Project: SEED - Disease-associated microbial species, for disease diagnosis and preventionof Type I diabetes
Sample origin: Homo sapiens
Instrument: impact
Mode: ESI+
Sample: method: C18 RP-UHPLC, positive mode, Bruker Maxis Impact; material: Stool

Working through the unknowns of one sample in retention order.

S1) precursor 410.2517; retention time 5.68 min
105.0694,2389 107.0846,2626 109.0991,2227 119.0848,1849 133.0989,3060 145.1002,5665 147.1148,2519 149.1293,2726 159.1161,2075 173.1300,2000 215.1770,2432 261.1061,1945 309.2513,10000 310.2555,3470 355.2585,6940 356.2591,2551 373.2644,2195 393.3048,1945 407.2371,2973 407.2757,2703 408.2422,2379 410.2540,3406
Tentative composition C22H36NO6+. Much of the strong signal is not assigned to this ion.

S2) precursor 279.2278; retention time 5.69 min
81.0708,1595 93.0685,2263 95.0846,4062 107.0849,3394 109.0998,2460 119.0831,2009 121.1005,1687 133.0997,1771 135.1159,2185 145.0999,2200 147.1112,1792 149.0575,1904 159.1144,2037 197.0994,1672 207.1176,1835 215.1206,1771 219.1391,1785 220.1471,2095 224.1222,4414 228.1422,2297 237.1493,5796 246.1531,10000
Fragments with one fitting formula: 147.1112 C6H15N2O2+.

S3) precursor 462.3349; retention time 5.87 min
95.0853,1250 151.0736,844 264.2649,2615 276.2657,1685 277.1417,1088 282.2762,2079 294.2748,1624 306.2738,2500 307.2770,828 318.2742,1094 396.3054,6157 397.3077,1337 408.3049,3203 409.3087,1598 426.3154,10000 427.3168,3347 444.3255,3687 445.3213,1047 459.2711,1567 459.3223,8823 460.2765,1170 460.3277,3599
Precursor loses H2O to 444.3255, 2 H2O to 426.3154, 3 H2O to 408.3049.

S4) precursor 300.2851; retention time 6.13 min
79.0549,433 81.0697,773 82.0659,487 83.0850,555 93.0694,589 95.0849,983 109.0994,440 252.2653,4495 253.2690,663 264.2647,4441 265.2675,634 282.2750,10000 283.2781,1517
Precursor loses H2O to 282.2750, 2 H2O to 264.2647. Fragments with one fitting formula: 83.0850 C6H11+.

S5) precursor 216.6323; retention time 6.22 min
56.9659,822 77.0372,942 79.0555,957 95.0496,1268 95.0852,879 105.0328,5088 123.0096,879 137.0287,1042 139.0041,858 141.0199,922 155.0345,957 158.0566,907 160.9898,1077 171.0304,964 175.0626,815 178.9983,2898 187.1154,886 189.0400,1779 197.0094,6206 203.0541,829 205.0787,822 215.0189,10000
No confident match or formula.

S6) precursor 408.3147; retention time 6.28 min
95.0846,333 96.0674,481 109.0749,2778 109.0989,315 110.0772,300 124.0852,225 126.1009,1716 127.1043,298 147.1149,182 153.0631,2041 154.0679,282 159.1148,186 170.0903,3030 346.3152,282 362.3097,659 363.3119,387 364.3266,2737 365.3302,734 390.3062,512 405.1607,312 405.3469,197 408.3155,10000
Precursor loses H2O to 390.3062, CO2 to 364.3266, CH2O2 to 362.3097.

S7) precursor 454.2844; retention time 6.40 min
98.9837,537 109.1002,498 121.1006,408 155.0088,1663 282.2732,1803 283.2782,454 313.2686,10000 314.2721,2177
Tentative composition C24H40NO7+. The call may need more than this one scan. Much of the strong signal is not assigned to this ion.

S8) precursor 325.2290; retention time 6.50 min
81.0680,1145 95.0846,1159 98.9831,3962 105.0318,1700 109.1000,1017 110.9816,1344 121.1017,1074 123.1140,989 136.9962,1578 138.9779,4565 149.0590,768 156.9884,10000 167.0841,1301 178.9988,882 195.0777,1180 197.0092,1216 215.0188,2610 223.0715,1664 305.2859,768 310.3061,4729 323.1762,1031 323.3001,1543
Tentative composition C21H34K+. This ion alone may not settle the call. Much of the strong signal is not assigned to this ion.
